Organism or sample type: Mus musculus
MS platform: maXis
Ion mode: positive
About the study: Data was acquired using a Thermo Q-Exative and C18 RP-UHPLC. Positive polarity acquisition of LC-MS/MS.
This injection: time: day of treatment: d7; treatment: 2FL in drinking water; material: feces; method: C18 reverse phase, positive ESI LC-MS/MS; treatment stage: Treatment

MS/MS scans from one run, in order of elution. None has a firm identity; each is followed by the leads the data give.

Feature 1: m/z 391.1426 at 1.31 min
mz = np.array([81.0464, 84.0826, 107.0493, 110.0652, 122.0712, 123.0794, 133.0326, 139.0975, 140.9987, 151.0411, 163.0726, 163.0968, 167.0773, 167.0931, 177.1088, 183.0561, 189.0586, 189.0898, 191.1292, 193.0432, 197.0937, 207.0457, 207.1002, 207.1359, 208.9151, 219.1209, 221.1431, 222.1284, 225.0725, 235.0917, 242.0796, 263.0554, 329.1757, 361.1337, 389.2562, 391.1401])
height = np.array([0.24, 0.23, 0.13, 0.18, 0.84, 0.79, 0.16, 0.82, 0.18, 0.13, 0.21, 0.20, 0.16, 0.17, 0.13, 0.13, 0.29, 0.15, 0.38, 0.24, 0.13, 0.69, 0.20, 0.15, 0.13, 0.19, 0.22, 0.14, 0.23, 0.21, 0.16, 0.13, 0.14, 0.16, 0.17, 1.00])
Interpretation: Fragments with one fitting formula: 139.0975 C6H11N4+, 122.0712 C6H8N3+, 107.0493 C7H7O+.

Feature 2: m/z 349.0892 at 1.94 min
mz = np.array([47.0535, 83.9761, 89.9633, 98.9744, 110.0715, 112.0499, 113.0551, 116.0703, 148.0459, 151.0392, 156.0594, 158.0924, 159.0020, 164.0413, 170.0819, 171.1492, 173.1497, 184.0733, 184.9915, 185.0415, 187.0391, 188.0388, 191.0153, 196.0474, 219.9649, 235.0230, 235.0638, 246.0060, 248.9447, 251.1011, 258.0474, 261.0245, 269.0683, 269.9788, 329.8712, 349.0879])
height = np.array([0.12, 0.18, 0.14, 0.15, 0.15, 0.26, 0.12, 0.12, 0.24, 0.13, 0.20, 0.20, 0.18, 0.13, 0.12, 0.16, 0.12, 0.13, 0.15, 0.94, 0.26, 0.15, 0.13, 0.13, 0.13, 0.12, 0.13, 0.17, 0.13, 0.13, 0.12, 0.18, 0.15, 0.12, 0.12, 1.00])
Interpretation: Fragments with one fitting formula: 158.0924 C6H12N3O2+, 116.0703 C5H10NO2+, 112.0499 C4H6N3O+.

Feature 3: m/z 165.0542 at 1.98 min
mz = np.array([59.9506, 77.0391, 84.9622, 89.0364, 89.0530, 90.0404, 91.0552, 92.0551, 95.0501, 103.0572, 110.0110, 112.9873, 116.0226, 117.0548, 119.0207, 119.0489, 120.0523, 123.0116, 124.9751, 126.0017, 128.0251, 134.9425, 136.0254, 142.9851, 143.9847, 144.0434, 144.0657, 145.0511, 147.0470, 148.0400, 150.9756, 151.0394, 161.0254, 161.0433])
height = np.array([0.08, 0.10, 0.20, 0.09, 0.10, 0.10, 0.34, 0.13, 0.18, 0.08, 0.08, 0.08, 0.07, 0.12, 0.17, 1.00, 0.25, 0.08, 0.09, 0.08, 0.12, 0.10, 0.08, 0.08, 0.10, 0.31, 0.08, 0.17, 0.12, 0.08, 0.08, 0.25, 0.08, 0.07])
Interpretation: Composition C9H9O3+; not identified further.

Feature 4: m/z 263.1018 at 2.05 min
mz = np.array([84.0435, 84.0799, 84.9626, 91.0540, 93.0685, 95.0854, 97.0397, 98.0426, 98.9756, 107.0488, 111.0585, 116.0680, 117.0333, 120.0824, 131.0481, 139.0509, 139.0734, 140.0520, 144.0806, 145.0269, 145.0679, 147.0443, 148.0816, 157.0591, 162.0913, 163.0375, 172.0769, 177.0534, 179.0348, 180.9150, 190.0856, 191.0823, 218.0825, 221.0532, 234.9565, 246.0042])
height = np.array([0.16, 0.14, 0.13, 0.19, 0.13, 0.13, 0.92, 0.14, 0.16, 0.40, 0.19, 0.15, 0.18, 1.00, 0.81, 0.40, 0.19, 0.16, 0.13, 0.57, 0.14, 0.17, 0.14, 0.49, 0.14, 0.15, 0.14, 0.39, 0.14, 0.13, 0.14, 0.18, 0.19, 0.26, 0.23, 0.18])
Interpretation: Fragments with one fitting formula: 144.0806 C10H10N+, 97.0397 C4H5N2O+, 95.0854 C7H11+, 91.0540 C7H7+. Possible markers: 91.0540 (benzyl or tropylium).

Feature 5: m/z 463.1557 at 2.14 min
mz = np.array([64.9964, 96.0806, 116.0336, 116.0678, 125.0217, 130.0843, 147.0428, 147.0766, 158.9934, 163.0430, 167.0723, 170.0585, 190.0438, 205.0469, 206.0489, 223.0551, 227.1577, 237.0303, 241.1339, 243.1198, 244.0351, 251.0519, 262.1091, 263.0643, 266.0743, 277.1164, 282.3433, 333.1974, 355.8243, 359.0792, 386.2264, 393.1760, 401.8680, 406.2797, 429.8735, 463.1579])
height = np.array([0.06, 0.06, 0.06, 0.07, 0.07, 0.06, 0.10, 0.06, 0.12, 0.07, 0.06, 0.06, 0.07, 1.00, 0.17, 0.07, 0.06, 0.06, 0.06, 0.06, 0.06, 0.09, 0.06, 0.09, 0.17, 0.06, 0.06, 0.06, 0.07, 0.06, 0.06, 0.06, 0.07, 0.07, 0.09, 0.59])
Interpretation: Fragments with one fitting formula: 147.0766 C5H11N2O3+, 116.0336 C4H6NO3+, 96.0806 C6H10N+.

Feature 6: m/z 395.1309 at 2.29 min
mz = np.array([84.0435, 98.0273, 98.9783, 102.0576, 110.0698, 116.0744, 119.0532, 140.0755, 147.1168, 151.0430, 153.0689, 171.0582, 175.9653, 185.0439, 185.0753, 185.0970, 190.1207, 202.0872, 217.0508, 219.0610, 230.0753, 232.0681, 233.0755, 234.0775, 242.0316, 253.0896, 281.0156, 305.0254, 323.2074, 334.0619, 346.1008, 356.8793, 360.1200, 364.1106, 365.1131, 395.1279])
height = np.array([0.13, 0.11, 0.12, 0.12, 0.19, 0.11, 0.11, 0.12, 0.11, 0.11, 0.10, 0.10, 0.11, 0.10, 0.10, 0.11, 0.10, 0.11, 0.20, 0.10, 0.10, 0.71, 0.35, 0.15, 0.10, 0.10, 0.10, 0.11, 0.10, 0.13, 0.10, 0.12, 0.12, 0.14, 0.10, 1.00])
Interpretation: Fragments with one fitting formula: 147.1168 C11H15+.

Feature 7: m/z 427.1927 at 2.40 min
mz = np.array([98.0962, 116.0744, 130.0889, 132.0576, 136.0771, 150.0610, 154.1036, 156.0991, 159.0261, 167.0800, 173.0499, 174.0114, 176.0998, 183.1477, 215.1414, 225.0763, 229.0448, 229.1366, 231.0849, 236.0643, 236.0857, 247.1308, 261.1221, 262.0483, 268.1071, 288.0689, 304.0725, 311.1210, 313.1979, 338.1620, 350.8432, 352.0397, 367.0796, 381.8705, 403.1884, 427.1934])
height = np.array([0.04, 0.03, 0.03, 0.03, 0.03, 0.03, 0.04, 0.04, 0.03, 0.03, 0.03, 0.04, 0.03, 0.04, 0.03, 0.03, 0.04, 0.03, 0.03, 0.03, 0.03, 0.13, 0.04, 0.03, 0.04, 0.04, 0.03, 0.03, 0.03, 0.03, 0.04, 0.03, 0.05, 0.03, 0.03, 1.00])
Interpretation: Mass differences fit C6H12O6 to 247.1308. Fragments with one fitting formula: 98.0962 C6H12N+.

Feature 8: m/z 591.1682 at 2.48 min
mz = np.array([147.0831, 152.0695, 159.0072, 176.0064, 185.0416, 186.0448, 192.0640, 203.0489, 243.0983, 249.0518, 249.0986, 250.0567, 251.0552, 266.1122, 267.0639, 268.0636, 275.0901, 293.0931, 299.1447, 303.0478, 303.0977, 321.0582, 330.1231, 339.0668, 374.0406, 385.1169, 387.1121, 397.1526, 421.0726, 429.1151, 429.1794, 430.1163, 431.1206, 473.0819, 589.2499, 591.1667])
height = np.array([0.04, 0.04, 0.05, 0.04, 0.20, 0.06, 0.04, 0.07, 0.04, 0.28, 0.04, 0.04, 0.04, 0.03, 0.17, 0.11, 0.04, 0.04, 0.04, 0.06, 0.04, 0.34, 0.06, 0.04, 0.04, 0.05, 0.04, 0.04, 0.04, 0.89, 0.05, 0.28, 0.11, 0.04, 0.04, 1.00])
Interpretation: Likely formula C26H32O14 ([M+Na]+, ion C26H32NaO14+). Confidence 0.76.

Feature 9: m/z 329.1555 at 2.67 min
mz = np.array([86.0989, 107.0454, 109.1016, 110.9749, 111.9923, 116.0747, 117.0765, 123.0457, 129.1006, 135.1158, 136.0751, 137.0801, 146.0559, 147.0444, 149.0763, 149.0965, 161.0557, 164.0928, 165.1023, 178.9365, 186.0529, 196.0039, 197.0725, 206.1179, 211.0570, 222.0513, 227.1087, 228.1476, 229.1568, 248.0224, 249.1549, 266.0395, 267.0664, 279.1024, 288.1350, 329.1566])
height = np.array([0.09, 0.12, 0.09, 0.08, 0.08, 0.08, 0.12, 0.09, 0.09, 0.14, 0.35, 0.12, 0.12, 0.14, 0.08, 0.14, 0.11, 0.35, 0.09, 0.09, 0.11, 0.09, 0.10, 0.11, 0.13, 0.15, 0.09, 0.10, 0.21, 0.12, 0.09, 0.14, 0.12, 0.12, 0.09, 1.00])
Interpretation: Fragments with one fitting formula: 149.0965 C10H13O+, 109.1016 C8H13+.

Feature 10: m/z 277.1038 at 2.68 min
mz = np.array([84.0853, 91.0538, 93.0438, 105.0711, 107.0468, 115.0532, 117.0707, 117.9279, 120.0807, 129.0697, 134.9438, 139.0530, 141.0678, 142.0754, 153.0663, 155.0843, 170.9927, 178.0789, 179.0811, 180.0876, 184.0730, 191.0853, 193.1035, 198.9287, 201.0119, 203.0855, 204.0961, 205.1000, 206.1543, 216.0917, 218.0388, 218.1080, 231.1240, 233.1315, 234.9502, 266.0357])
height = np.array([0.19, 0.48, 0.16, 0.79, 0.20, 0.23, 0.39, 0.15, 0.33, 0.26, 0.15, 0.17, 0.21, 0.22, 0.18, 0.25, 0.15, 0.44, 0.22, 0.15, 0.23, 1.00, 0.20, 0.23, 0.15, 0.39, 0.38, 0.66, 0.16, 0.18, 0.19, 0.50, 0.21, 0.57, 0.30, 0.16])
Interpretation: Fragments with one fitting formula: 91.0538 C7H7+. Possible markers: 91.0538 (benzyl or tropylium).

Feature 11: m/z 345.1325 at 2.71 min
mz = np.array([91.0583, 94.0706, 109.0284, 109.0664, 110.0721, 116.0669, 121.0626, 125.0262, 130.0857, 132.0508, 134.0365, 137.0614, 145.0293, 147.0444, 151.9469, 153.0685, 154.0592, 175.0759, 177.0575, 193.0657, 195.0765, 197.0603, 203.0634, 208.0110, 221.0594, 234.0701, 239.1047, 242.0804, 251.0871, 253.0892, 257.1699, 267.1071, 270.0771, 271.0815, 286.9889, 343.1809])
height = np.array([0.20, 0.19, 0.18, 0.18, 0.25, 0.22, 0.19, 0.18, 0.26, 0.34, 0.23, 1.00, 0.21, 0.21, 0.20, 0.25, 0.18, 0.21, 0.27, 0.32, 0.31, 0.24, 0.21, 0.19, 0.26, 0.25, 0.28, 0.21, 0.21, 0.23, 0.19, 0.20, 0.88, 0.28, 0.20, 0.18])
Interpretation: Fragments with one fitting formula: 109.0284 C6H5O2+.

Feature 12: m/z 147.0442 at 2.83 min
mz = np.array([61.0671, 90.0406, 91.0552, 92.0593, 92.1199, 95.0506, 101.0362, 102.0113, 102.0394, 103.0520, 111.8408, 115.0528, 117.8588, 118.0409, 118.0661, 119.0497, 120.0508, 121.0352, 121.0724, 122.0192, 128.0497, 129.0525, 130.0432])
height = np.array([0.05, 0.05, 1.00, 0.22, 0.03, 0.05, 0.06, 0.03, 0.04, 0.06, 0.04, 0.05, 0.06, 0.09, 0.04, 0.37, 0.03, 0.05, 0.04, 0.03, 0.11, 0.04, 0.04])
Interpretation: Composition C9H7O2+; not identified further. This ion alone may not settle the call.

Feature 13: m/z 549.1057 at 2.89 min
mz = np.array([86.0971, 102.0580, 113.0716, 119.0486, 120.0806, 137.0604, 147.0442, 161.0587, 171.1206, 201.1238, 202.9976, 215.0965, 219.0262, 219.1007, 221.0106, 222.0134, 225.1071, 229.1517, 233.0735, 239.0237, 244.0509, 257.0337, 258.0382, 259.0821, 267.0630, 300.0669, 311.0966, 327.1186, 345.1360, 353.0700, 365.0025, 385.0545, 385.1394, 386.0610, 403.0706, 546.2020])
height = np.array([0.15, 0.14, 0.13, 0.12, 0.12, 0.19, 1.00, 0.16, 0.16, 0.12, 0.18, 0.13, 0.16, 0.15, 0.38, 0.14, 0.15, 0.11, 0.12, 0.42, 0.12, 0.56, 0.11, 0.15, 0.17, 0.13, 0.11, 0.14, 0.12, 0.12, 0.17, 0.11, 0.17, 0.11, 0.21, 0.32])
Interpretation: Fragments with one fitting formula: 120.0806 C8H10N+, 113.0716 C5H9N2O+, 86.0971 C5H12N+. Possible markers: 86.0971 (leucine or isoleucine immonium).

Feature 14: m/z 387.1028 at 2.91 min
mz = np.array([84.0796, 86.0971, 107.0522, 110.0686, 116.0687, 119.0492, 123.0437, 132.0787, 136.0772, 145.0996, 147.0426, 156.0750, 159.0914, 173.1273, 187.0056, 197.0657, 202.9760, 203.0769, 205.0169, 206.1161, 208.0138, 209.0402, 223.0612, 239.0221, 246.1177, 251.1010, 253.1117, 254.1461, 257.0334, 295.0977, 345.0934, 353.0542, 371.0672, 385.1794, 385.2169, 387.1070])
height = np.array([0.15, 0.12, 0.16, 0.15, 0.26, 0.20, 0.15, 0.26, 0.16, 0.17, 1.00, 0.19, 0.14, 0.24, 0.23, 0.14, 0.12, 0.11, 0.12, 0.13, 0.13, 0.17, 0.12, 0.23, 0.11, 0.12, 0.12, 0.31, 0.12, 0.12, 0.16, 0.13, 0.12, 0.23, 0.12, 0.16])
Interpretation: Mass differences fit C2H2O to 345.0934. Fragments with one fitting formula: 159.0914 C10H11N2+, 86.0971 C5H12N+.

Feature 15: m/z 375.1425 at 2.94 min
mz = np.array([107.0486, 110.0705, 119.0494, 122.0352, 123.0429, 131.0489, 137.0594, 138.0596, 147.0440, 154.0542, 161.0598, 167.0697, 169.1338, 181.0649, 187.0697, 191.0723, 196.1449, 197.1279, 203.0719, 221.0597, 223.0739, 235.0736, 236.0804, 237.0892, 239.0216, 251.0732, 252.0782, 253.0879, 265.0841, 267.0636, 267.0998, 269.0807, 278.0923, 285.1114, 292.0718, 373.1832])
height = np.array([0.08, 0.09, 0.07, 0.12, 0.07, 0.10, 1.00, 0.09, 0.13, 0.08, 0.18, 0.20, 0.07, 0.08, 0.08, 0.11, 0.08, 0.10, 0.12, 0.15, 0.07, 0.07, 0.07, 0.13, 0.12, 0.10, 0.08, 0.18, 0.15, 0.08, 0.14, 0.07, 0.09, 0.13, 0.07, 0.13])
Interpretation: Likely formula C20H22O7 ([M+H]+, ion C20H23O7+). Confidence 0.84.
Structure candidates for C20H22O7 [M+H]+, most likely first: Nortrachelogenin, COc1cc(CC2COC(=O)C2(O)Cc2ccc(O)c(OC)c2)ccc1O, p=0.10; Hydroxymatairesinol, COc1cc(CC2C(=O)OCC2C(O)c2ccc(O)c(OC)c2)ccc1O, p=0.06; none of these, p=0.84

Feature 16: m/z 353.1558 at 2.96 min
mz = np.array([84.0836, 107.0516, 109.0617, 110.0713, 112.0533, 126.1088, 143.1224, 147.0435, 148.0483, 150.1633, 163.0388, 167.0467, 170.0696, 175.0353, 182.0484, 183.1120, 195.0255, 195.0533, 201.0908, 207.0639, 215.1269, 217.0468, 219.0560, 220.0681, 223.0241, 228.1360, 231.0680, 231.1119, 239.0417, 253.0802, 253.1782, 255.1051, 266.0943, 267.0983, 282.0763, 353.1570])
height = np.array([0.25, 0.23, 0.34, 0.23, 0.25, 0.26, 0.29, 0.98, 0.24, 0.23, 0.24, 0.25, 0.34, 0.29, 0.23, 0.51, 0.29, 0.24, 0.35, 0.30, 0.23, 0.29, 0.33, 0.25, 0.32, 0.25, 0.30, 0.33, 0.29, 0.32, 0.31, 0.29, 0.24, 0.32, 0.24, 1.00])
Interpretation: Fragments with one fitting formula: 110.0713 C5H8N3+. Possible markers: 110.0713 (histidine immonium).
